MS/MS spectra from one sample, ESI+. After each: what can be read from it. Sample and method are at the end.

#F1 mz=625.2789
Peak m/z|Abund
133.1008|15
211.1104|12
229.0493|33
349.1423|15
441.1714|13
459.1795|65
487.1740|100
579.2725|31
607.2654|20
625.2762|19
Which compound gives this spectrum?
Precursor loses CH2O2 to 579.2725. Low-mass fragments fit 133.1008 C10H13+. Candidate ion formulas, none certain: C31H46O11P+ (score 0.41, explains 95%). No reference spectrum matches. Observed at 4.6 min.

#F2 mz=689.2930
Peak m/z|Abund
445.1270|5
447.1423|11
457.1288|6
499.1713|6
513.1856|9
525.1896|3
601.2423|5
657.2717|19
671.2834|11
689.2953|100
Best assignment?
Precursor loses H2O to 671.2834. No confident formula. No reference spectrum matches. Observed at 4.6 min.

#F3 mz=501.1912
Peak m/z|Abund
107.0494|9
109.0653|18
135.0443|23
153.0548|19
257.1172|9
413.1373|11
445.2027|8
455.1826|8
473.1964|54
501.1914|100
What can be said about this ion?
Ion formula probably C30H29O7+. Confidence 0.78. Observed at 4.7 min.
Peaks:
- 501.1914 precursor
- 473.1964 C29H29O6+ (loss of CO)
- 445.2027 C28H29O5+ (loss of C2O2)
- 413.1373 C26H21O5+ (loss of C4H8O2)
- 257.1172 C16H17O3+
- 153.0548 C8H9O3+
- 135.0443 C8H7O2+
- 109.0653 C7H9O+
- 107.0494 C7H7O+

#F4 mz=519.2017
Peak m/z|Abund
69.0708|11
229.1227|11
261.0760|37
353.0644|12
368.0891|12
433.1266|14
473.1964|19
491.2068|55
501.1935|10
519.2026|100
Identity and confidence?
Ion formula probably C30H31O8+. Confidence 0.55. Observed at 4.7 min.
Peaks:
- 519.2026 precursor
- 501.1935 C30H29O7+ (loss of H2O)
- 491.2068 C29H31O7+ (loss of CO)
- 473.1964 C29H29O6+ (loss of CH2O2)
- 368.0891 C20H16O7+•
- 261.0760 C14H13O5+
- 229.1227 C15H17O2+
- 69.0708 C5H9+

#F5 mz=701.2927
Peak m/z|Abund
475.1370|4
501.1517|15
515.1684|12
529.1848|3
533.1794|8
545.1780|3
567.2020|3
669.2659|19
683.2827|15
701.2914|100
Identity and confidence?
C38H46NaO11+; most likely C38H46O11 as [M+Na]+. No structure assigned. Class: Benzopyrans. Another ion of the same compound would help confirm this. Confidence 0.80. Observed at 4.7 min.
Peaks:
- 701.2914 precursor
- 683.2827 C38H44NaO10+ (loss of H2O)
- 669.2659 C37H42NaO10+ (loss of CH4O)
- 567.2020 C32H32NaO8+
- 545.1780 C29H30NaO9+
- 501.1517 C27H26NaO8+
- 475.1370 C25H24NaO8+

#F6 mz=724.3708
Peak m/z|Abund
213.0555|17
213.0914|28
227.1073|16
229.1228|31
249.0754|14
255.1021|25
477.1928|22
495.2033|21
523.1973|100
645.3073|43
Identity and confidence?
Candidate ion formulas, none certain: C40H54NO11+ (score 0.23, explains 96%). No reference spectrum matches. Observed at 4.7 min.

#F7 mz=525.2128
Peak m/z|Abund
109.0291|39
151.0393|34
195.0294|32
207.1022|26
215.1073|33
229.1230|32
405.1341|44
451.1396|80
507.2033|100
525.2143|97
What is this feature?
Ion formula probably C29H33O9+. Confidence 0.61. Observed at 4.7 min.
Peaks:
- 525.2143 precursor
- 507.2033 C29H31O8+ (loss of H2O)
- 451.1396 C25H23O8+ (loss of C4H10O)
- 405.1341 C24H21O6+
- 229.1230 C15H17O2+
- 215.1073 C14H15O2+
- 207.1022 C12H15O3+
- 195.0294 C9H7O5+
- 151.0393 C8H7O3+
- 109.0291 C6H5O2+

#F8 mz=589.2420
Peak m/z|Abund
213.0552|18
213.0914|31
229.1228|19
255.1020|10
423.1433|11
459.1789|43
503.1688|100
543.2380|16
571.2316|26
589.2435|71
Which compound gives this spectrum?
Precursor loses H2O to 571.2316, CH2O2 to 543.2380. Candidate ion formulas, none certain: C32H38NaO9+ (score 0.56, explains 92%); C29H37N2O11+ (score 0.31, explains 93%). The first would be C32H38O9 as [M+Na]+. Under C32H38NaO9+: assigned ions: 571.2316 C32H36NaO8+, 543.2380 C31H36NaO7+, 255.1020 C16H15O3+, 229.1228 C15H17O2+, 213.0914 C14H13O2+, 213.0552 C13H9O3+. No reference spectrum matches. Observed at 4.8 min.

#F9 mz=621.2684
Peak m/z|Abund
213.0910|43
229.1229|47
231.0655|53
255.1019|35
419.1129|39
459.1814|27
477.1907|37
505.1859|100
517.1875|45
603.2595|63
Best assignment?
Precursor loses H2O to 603.2595. Candidate ion formulas, none certain: C35H41O10+ (score 0.79, explains 100%). The first would be C35H40O10 as [M+H]+. Under C35H41O10+: fragment formulas: 603.2595 C35H39O9+, 517.1875 C30H29O8+, 505.1859 C29H29O8+, 477.1907 C28H29O7+, 459.1814 C28H27O6+, 419.1129 C24H19O7+, 255.1019 C16H15O3+, 231.0655 C13H11O4+, 229.1229 C15H17O2+, 213.0910 C14H13O2+. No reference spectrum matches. Observed at 4.8 min.

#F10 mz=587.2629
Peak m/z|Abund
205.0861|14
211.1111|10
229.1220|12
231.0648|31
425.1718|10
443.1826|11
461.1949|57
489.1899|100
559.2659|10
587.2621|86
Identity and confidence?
C33H40NaO8+; most likely C33H40O8 as [M+Na]+. No structure assigned. Another ion of the same compound would help confirm this. Confidence 0.84. Observed at 4.8 min.
Peaks:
- 587.2621 precursor
- 559.2659 C32H40NaO7+ (loss of CO)
- 443.1826 C26H28NaO5+
- 425.1718 C26H26NaO4+
- 231.0648 C13H11O4+
- 229.1220 C15H17O2+
- 205.0861 C12H13O3+

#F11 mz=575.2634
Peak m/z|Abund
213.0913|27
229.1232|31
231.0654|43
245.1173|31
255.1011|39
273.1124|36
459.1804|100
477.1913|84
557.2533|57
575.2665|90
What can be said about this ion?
Precursor loses H2O to 557.2533. Candidate ion formulas, none certain: C34H39O8+ (score 0.85, explains 97%). Under C34H39O8+: fragments: 557.2533 C34H37O7+, 477.1913 C28H29O7+, 459.1804 C28H27O6+, 273.1124 C16H17O4+, 255.1011 C16H15O3+, 245.1173 C15H17O3+, 231.0654 C13H11O4+, 229.1232 C15H17O2+, 213.0913 C14H13O2+. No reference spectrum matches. Observed at 4.9 min.

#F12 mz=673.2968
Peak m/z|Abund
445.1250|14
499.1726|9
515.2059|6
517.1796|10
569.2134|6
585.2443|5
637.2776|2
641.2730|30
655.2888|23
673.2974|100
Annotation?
Precursor loses H2O to 655.2888, CH4O to 641.2730. No confident formula. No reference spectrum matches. Observed at 4.9 min.

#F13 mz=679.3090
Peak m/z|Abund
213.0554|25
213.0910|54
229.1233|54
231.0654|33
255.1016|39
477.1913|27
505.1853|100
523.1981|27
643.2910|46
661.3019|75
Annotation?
C38H47O11+; most likely C38H46O11 as [M+H]+. No structure assigned. Class: Benzopyrans. Confidence 0.85. Observed at 4.9 min.
Peaks:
- 661.3019 C38H45O10+ (loss of H2O)
- 643.2910 C38H43O9+ (loss of 2 H2O)
- 523.1981 C29H31O9+
- 505.1853 C29H29O8+
- 477.1913 C28H29O7+
- 255.1016 C16H15O3+
- 231.0654 C13H11O4+
- 229.1233 C15H17O2+
- 213.0910 C14H13O2+
- 213.0554 C13H9O3+
Structure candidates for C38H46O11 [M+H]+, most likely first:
- 0.19 CC(=CCC12OC(C)(C)C3CC(C=C4C(=O)c5c(O)c6c(c(CC(O)C(C)(C)O)c5OC431)OC(C)(CC=CC(C)(C)O)C=C6)C2=O)OC=O
- 0.81 not listed

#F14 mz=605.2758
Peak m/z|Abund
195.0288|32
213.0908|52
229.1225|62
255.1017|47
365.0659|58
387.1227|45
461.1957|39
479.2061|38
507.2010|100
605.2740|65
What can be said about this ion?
Ion formula probably C35H41O9+. Confidence 0.74. Observed at 4.9 min.
Peaks:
- 605.2740 precursor
- 507.2010 C29H31O8+ (loss of C6H10O)
- 479.2061 C28H31O7+
- 461.1957 C28H29O6+
- 387.1227 C24H19O5+
- 365.0659 C20H13O7+
- 255.1017 C16H15O3+
- 229.1225 C15H17O2+
- 213.0908 C14H13O2+
- 195.0288 C9H7O5+

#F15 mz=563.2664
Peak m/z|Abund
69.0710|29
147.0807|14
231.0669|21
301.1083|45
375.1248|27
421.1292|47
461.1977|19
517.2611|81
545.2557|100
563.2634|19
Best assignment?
Precursor loses H2O to 545.2557, CH2O2 to 517.2611. Candidate ion formulas, none certain: C33H39O8+ (score 0.47, explains 91%); C34H35N4O4+ (score 0.09, explains 91%). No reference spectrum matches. Observed at 5.0 min.

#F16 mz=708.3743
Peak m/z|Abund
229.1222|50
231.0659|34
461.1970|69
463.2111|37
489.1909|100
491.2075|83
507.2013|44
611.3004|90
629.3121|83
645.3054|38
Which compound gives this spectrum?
Candidate ion formulas, none certain: C40H54NO10+ (score 0.39, explains 97%). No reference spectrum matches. Observed at 5.0 min.

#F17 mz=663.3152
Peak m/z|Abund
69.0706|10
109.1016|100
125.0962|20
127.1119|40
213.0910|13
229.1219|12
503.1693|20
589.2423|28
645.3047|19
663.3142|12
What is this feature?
Ion formula probably C38H47O10+. Confidence 0.56. Observed at 5.1 min.
Peaks:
- 663.3142 precursor
- 645.3047 C38H45O9+ (loss of H2O)
- 589.2423 C34H37O9+ (loss of C4H10O)
- 503.1693 C29H27O8+
- 229.1219 C15H17O2+
- 213.0910 C14H13O2+
- 127.1119 C8H15O+
- 125.0962 C8H13O+
- 109.1016 C8H13+
- 69.0706 C5H9+
Structure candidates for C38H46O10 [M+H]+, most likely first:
- 0.10 CC(C)=CCCC1(C)C=Cc2c(O)c3c(c(CC(O)C(C)(C)O)c2O1)OC12C(=CC4CC1C(C)(C)OC2(CC=C(C)OC=O)C4=O)C3=O
- 0.06 CC(C)=CCc1c2c(c(O)c3c1OC14C(=CC5CC1C(C)(C)OC4(CC=C(C)OC=O)C5=O)C3=O)C=CC(C)(CCC(O)C(C)(C)O)O2
- 0.05 CC(C)=CCCC1(C)CC(O)c2c(O)c3c(c(CC4OC4(C)C)c2O1)OC12C(=CC4C(=O)C1(CC=C(C)C(=O)O)OC(C)(C)CC42)C3=O (in silico)
- 0.79 not listed

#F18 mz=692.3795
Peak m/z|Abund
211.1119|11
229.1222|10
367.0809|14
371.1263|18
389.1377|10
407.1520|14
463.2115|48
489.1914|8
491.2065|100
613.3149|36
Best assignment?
Candidate ion formulas, none certain: C40H54NO9+ (score 0.27, explains 94%). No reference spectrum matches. Observed at 5.2 min.

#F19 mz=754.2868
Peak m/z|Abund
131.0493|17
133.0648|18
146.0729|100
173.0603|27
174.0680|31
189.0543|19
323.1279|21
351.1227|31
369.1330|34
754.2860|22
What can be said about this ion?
Candidate ion formulas, none certain: C42H44NO12+ (score 0.37, explains 100%). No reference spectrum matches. Observed at 5.3 min.

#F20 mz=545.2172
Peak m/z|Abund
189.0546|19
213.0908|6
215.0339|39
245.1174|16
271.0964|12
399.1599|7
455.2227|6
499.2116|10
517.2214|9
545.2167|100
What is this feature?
Ion formula probably C32H33O8+. Confidence 0.53. Observed at 5.4 min.
Peaks:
- 545.2167 precursor
- 517.2214 C31H33O7+ (loss of CO)
- 499.2116 C31H31O6+ (loss of CH2O2)
- 455.2227 C30H31O4+ (loss of C2H2O4)
- 399.1599 C26H23O4+
- 271.0964 C16H15O4+
- 245.1174 C15H17O3+
- 215.0339 C12H7O4+
- 213.0908 C14H13O2+
- 189.0546 C11H9O3+

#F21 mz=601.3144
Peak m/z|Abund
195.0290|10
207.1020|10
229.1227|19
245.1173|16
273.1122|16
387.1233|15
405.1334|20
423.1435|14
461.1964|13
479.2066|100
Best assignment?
Candidate ion formulas, none certain: C37H45O7+ (score 0.47, explains 100%); C35H46NaO7+ (score 0.17, explains 100%). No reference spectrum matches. Observed at 5.4 min.

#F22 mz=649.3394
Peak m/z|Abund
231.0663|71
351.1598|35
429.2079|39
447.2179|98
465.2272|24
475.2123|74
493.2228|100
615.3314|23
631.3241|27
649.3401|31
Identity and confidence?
Candidate ion formulas, none certain: C38H49O9+ (score 0.39, explains 92%). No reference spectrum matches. Observed at 5.4 min.

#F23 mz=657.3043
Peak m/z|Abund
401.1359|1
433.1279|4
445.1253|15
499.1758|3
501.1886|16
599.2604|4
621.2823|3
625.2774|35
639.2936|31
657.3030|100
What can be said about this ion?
Precursor loses H2O to 639.2936, CH4O to 625.2774. Candidate ion formulas, none certain: C37H46NaO9+ (score 0.70, explains 89%). The first would be C37H46O9 as [M+Na]+. Under C37H46NaO9+: fragments: 639.2936 C37H44NaO8+, 625.2774 C36H42NaO8+, 599.2604 C34H40NaO8+, 501.1886 C28H30NaO7+, 499.1758 C28H28NaO7+, 445.1253 C24H22NaO7+, 401.1359 C23H22NaO5+. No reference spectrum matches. Observed at 5.4 min.

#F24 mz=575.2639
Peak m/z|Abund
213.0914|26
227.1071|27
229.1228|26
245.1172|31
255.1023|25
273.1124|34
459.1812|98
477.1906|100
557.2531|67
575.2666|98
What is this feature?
Precursor loses H2O to 557.2531. Candidate ion formulas, none certain: C34H39O8+ (score 0.80, explains 89%); C27H44O11P+ (score 0.10, explains 97%). Under C34H39O8+: peaks explained: 557.2531 C34H37O7+, 477.1906 C28H29O7+, 459.1812 C28H27O6+, 273.1124 C16H17O4+, 255.1023 C16H15O3+, 245.1172 C15H17O3+, 229.1228 C15H17O2+, 227.1071 C15H15O2+, 213.0914 C14H13O2+. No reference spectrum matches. Observed at 5.5 min.

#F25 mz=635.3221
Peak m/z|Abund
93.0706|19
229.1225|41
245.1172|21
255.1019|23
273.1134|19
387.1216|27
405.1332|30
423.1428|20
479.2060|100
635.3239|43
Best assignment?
Candidate ion formulas, none certain: C37H47O9+ (score 0.76, explains 100%). The first would be C37H46O9 as [M+H]+. Under C37H47O9+: fragment formulas: 479.2060 C28H31O7+, 423.1428 C24H23O7+, 405.1332 C24H21O6+, 387.1216 C24H19O5+, 273.1134 C16H17O4+, 255.1019 C16H15O3+, 245.1172 C15H17O3+, 229.1225 C15H17O2+, 93.0706 C7H9+. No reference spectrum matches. Observed at 5.5 min.

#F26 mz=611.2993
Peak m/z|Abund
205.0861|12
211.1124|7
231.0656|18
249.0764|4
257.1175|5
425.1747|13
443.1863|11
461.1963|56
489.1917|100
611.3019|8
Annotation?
Candidate ion formulas, none certain: C38H43O7+ (score 0.33, explains 97%). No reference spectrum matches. Observed at 5.5 min.

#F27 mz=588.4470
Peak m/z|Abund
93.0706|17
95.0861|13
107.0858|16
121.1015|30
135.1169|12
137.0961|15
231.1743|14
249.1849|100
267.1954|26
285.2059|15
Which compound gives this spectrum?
Ion formula probably C32H62NO8+. Confidence 0.54. Observed at 5.6 min.
Peaks:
- 285.2059 C16H29O4+
- 267.1954 C16H27O3+
- 249.1849 C16H25O2+
- 231.1743 C16H23O+
- 137.0961 C9H13O+
- 135.1169 C10H15+
- 121.1015 C9H13+
- 107.0858 C8H11+
- 95.0861 C7H11+
- 93.0706 C7H9+

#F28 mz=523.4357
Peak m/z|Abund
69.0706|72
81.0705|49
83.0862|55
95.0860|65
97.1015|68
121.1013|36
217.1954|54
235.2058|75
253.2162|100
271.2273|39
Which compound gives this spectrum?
Candidate ion formulas, none certain: C32H59O5+ (score 0.87, explains 97%). Under C32H59O5+: fragment formulas: 271.2273 C16H31O3+, 253.2162 C16H29O2+, 235.2058 C16H27O+, 217.1954 C16H25+, 121.1013 C9H13+, 97.1015 C7H13+, 95.0860 C7H11+, 83.0862 C6H11+, 81.0705 C6H9+, 69.0706 C5H9+. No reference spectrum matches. Observed at 5.8 min.

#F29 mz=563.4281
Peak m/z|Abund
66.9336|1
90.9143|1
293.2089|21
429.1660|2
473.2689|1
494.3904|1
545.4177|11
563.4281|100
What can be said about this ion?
Precursor loses H2O to 545.4177. Candidate ion formulas, none certain: C32H60NaO6+ (score 0.25, explains 58%). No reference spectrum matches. Observed at 5.8 min.

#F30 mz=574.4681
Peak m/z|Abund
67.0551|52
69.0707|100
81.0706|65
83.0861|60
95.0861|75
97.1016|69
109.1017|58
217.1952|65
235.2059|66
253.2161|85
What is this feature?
Candidate ion formulas, none certain: C32H64NO7+ (score 0.87, explains 96%). Under C32H64NO7+: fragment formulas: 253.2161 C16H29O2+, 235.2059 C16H27O+, 217.1952 C16H25+, 109.1017 C8H13+, 97.1016 C7H13+, 95.0861 C7H11+, 83.0861 C6H11+, 81.0706 C6H9+, 69.0707 C5H9+, 67.0551 C5H7+. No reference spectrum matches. Observed at 5.8 min.

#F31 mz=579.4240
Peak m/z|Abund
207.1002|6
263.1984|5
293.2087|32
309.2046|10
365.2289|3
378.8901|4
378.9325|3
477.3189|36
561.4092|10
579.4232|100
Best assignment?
Ion formula probably C32H60NaO7+. Confidence 0.51. Observed at 5.8 min.
Peaks:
- 579.4232 precursor
- 477.3189 C26H46NaO6+
- 365.2289 C19H34NaO5+
- 309.2046 C16H30NaO4+
- 293.2087 C16H30NaO3+
- 263.1984 C15H28NaO2+
- 207.1002 C10H16NaO3+

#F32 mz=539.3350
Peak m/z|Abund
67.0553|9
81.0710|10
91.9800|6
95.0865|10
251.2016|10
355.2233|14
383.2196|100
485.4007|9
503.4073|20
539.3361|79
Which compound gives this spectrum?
Ion formula probably C31H48NaO6+. Confidence 0.90. Observed at 6.0 min.
Peaks:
- 539.3361 precursor
- 383.2196 C22H32NaO4+
- 355.2233 C21H32NaO3+
- 251.2016 C16H27O2+
- 95.0865 C7H11+
- 81.0710 C6H9+
- 67.0553 C5H7+

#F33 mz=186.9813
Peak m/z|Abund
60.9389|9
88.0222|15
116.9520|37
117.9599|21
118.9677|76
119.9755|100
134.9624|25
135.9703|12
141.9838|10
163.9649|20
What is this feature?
Likely inorganic or metal-containing ion. Confidence 0.80. Observed at 6.0 min.

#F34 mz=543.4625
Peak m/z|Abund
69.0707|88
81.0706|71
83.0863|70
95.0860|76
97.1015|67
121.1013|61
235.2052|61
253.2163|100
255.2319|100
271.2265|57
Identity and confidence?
C32H63O6+; most likely C32H62O6 as [M+H]+. No structure assigned. This scan alone may not settle the call. Confidence 0.87. Observed at 6.0 min.
Peaks:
- 271.2265 C16H31O3+
- 255.2319 C16H31O2+
- 253.2163 C16H29O2+
- 235.2052 C16H27O+
- 121.1013 C9H13+
- 97.1015 C7H13+
- 95.0860 C7H11+
- 83.0863 C6H11+
- 81.0706 C6H9+
- 69.0707 C5H9+

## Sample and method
Organism: Garcinia hanburyi
Mass spectrometer: Q Exactive
Study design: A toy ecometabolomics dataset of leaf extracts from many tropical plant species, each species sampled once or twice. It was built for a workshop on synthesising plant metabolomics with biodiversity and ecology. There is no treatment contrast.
Material: leaves
Method: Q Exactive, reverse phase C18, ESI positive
Extract: ethyl acetate (100%)
Project: sdiv ecometabolomics toydataset
MassIVE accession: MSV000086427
